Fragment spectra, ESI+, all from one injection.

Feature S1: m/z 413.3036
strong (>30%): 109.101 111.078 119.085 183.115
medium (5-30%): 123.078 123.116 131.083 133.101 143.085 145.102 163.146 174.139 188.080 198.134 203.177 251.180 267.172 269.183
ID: Assigned ions: 183.115 C14H15+, 133.101 C10H13+, 119.085 C9H11+, 109.101 C8H13+. Best ion formula, uncertain: C27H41O3+. Class: Steroids and steroid derivatives. Estimated probability 0.66. Eluted at 9.2 min.
Structure candidates for C27H40O3 [M+H]+, most likely first: Calcipotriol, C=C1C(=CC=C2CCCC3(C)C2CCC3C(C)C=CC(O)C2CC2)CC(O)CC1O (0.46); CC(C=CC(O)C1CC1)C1CCC2C1(C)CCCC21C2CC3=C(CC(O)CC3O)C21 (0.04); none of these (0.50)

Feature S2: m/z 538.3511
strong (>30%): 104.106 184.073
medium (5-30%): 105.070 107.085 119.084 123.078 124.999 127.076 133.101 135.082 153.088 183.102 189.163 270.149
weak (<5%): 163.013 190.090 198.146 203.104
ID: Peaks explained: 184.073 C5H15NO4P+, 104.106 C5H14NO+. A weak lead: LPC 18:1;O, C26H52NO8P, [M+H]+. Estimated probability 0.54. Eluted at 9.4 min.

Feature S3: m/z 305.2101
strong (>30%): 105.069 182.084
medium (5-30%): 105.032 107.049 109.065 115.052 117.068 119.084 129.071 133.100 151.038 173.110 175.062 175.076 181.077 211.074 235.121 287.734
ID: Peaks explained: 119.084 C9H11+, 105.069 C8H9+. Composition C19H29O3+; not identified further. Eluted at 9.3 min.

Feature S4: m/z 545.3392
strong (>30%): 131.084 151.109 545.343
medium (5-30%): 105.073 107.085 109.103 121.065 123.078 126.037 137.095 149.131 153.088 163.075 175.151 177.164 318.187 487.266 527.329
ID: Precursor loses H2O to 527.329. Formula: undetermined. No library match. Eluted at 8.9 min.

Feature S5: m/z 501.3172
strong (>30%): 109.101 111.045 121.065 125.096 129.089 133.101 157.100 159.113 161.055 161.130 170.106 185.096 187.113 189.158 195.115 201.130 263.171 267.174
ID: Fragments with one fitting formula: 133.101 C10H13+, 111.045 C6H7O2+, 109.101 C8H13+. Formula: undetermined. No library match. Eluted at 9.1 min.

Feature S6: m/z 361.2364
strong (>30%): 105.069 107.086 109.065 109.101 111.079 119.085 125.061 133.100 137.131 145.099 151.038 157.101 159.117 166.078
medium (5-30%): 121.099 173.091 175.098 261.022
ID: Main product ions: 119.085 C9H11+, 109.101 C8H13+, 107.086 C8H11+. C22H33O4+; most likely C22H32O4 as [M+H]+. No structure assigned. Estimated probability 0.84. Eluted at 9.0 min.
Structure candidates for C22H32O4 [M+H]+, most likely first: Iloprost, CC#CCC(C)C(O)C=CC1C(O)CC2CC(=CCCCC(=O)O)CC21 (0.16); none of these (0.84)

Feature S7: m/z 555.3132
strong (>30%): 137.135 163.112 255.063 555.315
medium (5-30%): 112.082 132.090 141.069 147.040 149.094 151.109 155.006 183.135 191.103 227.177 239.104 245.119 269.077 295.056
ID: Fragments with one fitting formula: 163.112 C11H15O+. Formula: undetermined. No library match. Eluted at 9.3 min.

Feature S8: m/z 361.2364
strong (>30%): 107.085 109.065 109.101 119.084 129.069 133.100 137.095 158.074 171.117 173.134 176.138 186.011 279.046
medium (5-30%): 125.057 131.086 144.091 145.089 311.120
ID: C22H33O4+; most likely C22H32O4 as [M+H]+. No structure assigned. This scan alone may not settle the call. Estimated probability 0.74. Eluted at 9.1 min.

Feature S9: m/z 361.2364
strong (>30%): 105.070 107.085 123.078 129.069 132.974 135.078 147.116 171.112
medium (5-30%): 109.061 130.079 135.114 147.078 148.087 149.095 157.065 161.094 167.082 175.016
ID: C22H33O4+; most likely C22H32O4 as [M+H]+. No structure assigned. Estimated probability 0.81. Eluted at 9.3 min.

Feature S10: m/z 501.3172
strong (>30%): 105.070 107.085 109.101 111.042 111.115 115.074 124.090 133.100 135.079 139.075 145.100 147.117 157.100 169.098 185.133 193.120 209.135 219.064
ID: Fragments with one fitting formula: 147.117 C11H15+, 133.100 C10H13+, 109.101 C8H13+, 105.070 C8H9+. Formula: undetermined. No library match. Eluted at 9.3 min.

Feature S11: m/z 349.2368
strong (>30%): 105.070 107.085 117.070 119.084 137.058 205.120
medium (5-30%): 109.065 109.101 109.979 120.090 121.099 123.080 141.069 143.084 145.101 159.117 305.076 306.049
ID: Fragment formulas: 119.084 C9H11+, 107.085 C8H11+, 105.070 C8H9+. C21H33O4+; most likely C21H32O4 as [M+H]+. No structure assigned. Estimated probability 0.71. Eluted at 8.9 min.
Structure candidates for C21H32O4 [M+H]+, most likely first: Cuniculene 6A, C=C(C=CC(C)C(O)CC(O)CC(=C)CC)CC=CC(=C)CC(=O)O (0.06); Protomycinolide IV, CCC1OC(=O)C=CC(C)C(O)C(C)CC(C)C(=O)C=CC=CC1C (0.06); none of these (0.88)

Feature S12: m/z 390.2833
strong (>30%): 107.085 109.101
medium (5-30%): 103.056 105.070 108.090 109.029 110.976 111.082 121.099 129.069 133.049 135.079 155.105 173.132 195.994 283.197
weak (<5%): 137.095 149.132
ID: Fragments with one fitting formula: 173.132 C13H17+, 109.101 C8H13+, 107.085 C8H11+, 105.070 C8H9+. Formula: undetermined. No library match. Eluted at 9.1 min.

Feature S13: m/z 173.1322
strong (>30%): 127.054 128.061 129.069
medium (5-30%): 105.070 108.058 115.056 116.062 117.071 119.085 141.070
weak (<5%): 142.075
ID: Precursor loses C5H8 to 105.070. Main product ions: 129.069 C10H9+, 119.085 C9H11+, 117.071 C9H9+, 105.070 C8H9+. Composition C13H17+; not identified further. Eluted at 8.9 min.

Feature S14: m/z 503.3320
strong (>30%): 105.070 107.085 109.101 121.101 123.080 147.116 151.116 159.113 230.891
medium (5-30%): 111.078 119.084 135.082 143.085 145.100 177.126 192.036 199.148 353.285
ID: Best ion formula, uncertain: C30H47O6+. This spectrum alone may not be enough to confirm it. Estimated probability 0.57. Eluted at 9.4 min.

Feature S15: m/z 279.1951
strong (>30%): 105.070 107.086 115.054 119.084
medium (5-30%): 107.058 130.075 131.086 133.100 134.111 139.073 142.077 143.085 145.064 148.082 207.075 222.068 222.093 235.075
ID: Peaks explained: 119.084 C9H11+, 115.054 C9H7+, 107.086 C8H11+, 105.070 C8H9+. Best ion formula, uncertain: C17H27O3+. Estimated probability 0.70. Eluted at 9.2 min.

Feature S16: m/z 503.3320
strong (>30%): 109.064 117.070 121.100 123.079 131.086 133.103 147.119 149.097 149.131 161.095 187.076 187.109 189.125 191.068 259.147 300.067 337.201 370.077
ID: Fragments with one fitting formula: 149.097 C10H13O+, 131.086 C10H11+, 117.070 C9H9+. Formula: undetermined. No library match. Eluted at 9.3 min.

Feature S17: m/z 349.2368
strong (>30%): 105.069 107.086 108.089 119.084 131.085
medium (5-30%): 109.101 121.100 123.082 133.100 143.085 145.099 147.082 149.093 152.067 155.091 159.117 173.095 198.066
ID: Main product ions: 131.085 C10H11+, 119.084 C9H11+, 107.086 C8H11+, 105.069 C8H9+. C21H33O4+; most likely C21H32O4 as [M+H]+. No structure assigned. Estimated probability 0.72. Eluted at 8.9 min.

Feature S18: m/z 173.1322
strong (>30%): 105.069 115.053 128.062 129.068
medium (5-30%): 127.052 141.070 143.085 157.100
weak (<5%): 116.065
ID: Precursor loses C5H8 to 105.069. Peaks explained: 143.085 C11H11+, 129.068 C10H9+, 115.053 C9H7+, 105.069 C8H9+. Composition C13H17+; not identified further. Estimated probability 0.98. Eluted at 8.9 min.

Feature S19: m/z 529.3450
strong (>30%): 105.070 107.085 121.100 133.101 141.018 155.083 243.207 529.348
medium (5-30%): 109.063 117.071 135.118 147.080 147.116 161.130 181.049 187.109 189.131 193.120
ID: Fragments with one fitting formula: 147.116 C11H15+, 133.101 C10H13+, 105.070 C8H9+. Formula: undetermined. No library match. Eluted at 9.3 min.

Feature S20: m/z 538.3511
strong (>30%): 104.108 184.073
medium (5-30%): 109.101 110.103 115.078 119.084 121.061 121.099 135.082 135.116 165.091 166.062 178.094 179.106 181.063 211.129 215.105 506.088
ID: C26H53NO8P+; most likely C26H52NO8P as [M+H]+. No structure assigned. This scan alone may not settle the call. Estimated probability 0.90. Eluted at 9.5 min.

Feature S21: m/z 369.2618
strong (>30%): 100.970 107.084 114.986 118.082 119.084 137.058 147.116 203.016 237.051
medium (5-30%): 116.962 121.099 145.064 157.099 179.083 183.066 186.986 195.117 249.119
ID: Main product ions: 137.058 C8H9O2+, 119.084 C9H11+, 107.084 C8H11+. Best ion formula, uncertain: C21H37O5+. Estimated probability 0.66. Eluted at 9.4 min.
Structure candidates for C21H36O5 [M+H]+, most likely first: Beta-Cortol, CC12CCC(O)CC1CCC1C2C(O)CC2(C)C1CCC2(O)C(O)CO (0.30); none of these (0.70)

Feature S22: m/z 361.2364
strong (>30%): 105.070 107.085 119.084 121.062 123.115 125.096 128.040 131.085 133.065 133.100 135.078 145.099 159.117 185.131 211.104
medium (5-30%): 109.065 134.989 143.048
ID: Assigned ions: 125.096 C8H13O+, 107.085 C8H11+. C22H33O4+; most likely C22H32O4 as [M+H]+. No structure assigned. Estimated probability 0.79. Eluted at 9.1 min.

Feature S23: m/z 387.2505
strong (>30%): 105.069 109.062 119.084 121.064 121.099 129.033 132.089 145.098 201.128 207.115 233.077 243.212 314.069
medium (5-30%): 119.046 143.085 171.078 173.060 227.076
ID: Best ion formula, uncertain: C24H35O4+. This spectrum alone may not be enough to confirm it. Much of the strong signal is not assigned to this ion. Eluted at 9.4 min.

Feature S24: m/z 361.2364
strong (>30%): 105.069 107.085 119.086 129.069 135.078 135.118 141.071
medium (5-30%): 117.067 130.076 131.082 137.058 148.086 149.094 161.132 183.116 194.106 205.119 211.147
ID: Fragments: 129.069 C10H9+, 107.085 C8H11+, 105.069 C8H9+. C22H33O4+; most likely C22H32O4 as [M+H]+. No structure assigned. Estimated probability 0.72. Eluted at 9.1 min.

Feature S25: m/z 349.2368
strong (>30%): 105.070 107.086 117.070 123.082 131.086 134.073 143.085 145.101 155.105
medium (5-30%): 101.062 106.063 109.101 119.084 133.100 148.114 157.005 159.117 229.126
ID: Fragments: 145.101 C11H13+, 143.085 C11H11+, 131.086 C10H11+, 117.070 C9H9+, 107.086 C8H11+, 105.070 C8H9+. C21H33O4+; most likely C21H32O4 as [M+H]+. No structure assigned. Estimated probability 0.83. Eluted at 9.1 min.

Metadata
Sample origin: Oldenlandia diffusa
MS platform: 6545 Q-TOF LC/MS
Preparation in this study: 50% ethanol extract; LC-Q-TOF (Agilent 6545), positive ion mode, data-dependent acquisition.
Extract: 50% ethanol
Material: herbal medicine (traditional Chinese medicine) extract
Dataset: TCM BHSSC 50% EtOH extract Positive ion data
Keywords: TCM, 50% EtOH extract
